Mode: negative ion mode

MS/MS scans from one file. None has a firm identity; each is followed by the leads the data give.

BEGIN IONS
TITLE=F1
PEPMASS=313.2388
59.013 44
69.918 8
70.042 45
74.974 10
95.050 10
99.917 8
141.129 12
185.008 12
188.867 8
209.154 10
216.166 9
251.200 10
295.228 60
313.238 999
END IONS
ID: Tentative composition C18H33O4-. Confidence 0.89.
Annotated peaks: 59.013: C2H3O2-; 95.050: C6H7O-; 141.129: C9H17O- (C9H16O3 lost); 209.154: C13H21O2- (C5H12O2 lost); 251.200: C16H27O2- (C2H6O2 lost); 295.228: C18H31O3- (H2O lost); 313.238: C18H33O4- (precursor)

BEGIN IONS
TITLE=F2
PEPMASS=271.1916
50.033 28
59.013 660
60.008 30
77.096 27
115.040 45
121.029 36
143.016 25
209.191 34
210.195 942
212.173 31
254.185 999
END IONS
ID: Tentative composition C15H27O4-. Some main peaks are unassigned, so the spectrum may be mixed.

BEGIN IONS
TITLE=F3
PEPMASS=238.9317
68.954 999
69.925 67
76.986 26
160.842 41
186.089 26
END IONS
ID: Likely inorganic or metal-containing ion. Confidence 0.65.

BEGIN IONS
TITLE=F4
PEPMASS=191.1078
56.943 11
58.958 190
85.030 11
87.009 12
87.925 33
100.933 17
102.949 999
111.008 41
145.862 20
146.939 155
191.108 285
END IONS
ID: Tentative composition C12H15O2-. Some main peaks are unassigned, so the spectrum may be mixed.

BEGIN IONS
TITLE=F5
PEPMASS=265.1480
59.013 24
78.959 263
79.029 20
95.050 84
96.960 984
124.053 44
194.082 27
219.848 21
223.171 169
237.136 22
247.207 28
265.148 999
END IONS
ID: Tentative composition C12H25O4S-. Likely class: Organic sulfuric acids and derivatives. Confidence 0.66.
Chance of each structure for C12H26O4S [M-H]-: 0.30 Dodecyl sulfate, CCCCCCCCCCCCOS(=O)(=O)O; 0.70 other
Annotated peaks: 95.050: C6H7O- (C6H18O3S lost); 96.960: HO4S- (C12H24 lost); 265.148: C12H25O4S- (precursor)

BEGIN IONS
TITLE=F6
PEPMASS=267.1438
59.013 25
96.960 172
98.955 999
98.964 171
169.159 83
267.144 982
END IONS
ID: Likely inorganic or metal-containing ion. Confidence 0.80.

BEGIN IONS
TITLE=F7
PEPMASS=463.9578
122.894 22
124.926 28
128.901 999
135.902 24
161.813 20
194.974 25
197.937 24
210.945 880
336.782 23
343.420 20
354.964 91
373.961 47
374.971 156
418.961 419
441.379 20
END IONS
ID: Likely inorganic or metal-containing ion. Confidence 0.80.

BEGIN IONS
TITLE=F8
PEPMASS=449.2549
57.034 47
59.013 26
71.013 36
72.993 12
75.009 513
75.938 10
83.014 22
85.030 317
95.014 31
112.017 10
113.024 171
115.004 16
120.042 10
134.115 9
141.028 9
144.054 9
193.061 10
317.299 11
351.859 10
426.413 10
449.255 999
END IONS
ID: Tentatively CC12C=CCC1C1CCC3CC(OC4OC(C(=O)O)C(O)C(O)C4O)CCC3(C)C1CC2 or a related isomer (C25H38O7, [M-H]-). Confidence 0.50.
Chance of each structure for C25H38O7 [M-H]-: 0.40 CC12C=CCC1C1CCC3CC(OC4OC(C(=O)O)C(O)C(O)C4O)CCC3(C)C1CC2; 0.60 other
Annotated peaks: 57.034: C3H5O-; 59.013: C2H3O2-; 71.013: C3H3O2-; 75.009: C2H3O3-; 83.014: C4H3O2-; 85.030: C4H5O2-; 95.014: C5H3O2-; 113.024: C5H5O3-; 449.255: C25H37O7- (precursor)

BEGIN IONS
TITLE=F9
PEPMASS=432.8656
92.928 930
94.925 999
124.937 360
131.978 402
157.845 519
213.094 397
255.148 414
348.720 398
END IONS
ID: Likely inorganic or metal-containing ion. Confidence 0.65.

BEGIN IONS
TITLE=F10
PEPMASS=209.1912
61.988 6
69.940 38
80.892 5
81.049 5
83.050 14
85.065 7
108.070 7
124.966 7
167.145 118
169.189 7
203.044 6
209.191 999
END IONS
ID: Tentative composition C14H25O-. Confidence 0.51.
Annotated peaks: 83.050: C5H7O- (C9H18 lost); 85.065: C5H9O- (C9H16 lost); 167.145: C11H19O- (C3H6 lost); 209.191: C14H25O- (precursor)

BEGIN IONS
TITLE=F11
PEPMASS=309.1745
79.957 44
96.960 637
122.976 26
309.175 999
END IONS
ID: Likely C12-ae1s (tentative), CCCCCCCCCCCCOCCOS(=O)(=O)O or a close isomer (C14H30O5S, [M-H]-). Confidence 0.81.
Chance of each structure for C14H30O5S [M-H]-: 0.81 C12-ae1s (tentative), CCCCCCCCCCCCOCCOS(=O)(=O)O; 0.19 other
Annotated peaks: 96.960: HO4S-; 122.976: C2H3O4S- (C12H26O lost); 309.175: C14H29O5S- (precursor)

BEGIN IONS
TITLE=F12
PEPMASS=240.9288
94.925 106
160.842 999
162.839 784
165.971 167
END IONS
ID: Likely inorganic or metal-containing ion. Confidence 0.65.

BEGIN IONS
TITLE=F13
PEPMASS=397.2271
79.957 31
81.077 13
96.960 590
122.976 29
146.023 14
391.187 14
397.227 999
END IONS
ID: Tentatively 2-[2-(2-dodecoxyethoxy)ethoxy]ethyl hydrogen sulfate, CCCCCCCCCCCCOCCOCCOCCOS(=O)(=O)O or a related isomer (C18H38O7S, [M-H]-). Confidence 0.59.
Chance of each structure for C18H38O7S [M-H]-: 0.59 2-[2-(2-dodecoxyethoxy)ethoxy]ethyl hydrogen sulfate, CCCCCCCCCCCCOCCOCCOCCOS(=O)(=O)O; 0.41 other
Annotated peaks: 96.960: HO4S-; 122.976: C2H3O4S-; 397.227: C18H37O7S- (precursor)

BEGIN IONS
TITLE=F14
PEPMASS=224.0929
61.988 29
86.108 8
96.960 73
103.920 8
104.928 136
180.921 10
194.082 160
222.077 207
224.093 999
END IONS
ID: Tentative composition C11H14NO4-.

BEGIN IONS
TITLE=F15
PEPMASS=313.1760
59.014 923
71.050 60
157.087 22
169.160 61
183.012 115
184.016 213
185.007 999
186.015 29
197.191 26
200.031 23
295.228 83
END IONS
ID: Formula: undetermined. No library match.

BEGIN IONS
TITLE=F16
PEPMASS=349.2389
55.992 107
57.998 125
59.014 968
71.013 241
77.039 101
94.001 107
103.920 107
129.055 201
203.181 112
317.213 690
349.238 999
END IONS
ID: The ion is C21H33O4-. Confidence 0.98.
Annotated peaks: 59.014: C2H3O2-; 71.013: C3H3O2-; 77.039: C6H5-; 129.055: C6H9O3-; 349.238: C21H33O4- (precursor)

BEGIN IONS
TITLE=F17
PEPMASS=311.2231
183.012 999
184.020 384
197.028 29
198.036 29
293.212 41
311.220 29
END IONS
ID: The ion is C18H31O4-.

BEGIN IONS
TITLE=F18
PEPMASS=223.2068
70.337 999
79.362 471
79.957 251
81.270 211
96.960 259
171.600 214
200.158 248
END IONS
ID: Tentative composition C15H27O-. Some main peaks are unassigned, so the spectrum may be mixed.

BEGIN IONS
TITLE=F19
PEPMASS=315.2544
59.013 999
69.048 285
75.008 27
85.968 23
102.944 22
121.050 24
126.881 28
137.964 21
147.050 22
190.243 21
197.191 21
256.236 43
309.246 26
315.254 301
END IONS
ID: Ion C18H35O4-, likely [M-H]- of C18H36O4; structure open. Confidence 0.78.
Annotated peaks: 59.013: C2H3O2-; 315.254: C18H35O4- (precursor)

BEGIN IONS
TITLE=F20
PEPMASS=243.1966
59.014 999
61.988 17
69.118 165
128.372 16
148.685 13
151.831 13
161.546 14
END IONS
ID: Tentatively hydroxytetradecanoate, CCCCCCCCCCCC(O)CC(=O)O or a related isomer (C14H28O3, [M-H]-). Confidence 0.64.
Chance of each structure for C14H28O3 [M-H]-: 0.64 hydroxytetradecanoate, CCCCCCCCCCCC(O)CC(=O)O; 0.36 other
Annotated peaks: 59.014: C2H3O2- (C12H24O lost)

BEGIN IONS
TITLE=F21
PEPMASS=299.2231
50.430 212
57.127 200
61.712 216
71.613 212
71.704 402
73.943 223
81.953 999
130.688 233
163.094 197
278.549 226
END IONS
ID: Tentative composition C17H31O4-. Some main peaks are unassigned, so the spectrum may be mixed.

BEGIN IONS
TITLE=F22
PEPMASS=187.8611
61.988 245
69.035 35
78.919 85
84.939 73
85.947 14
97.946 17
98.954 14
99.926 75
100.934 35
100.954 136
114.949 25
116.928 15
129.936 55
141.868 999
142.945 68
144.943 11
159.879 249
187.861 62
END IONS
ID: Likely inorganic or metal-containing ion. Confidence 0.80.
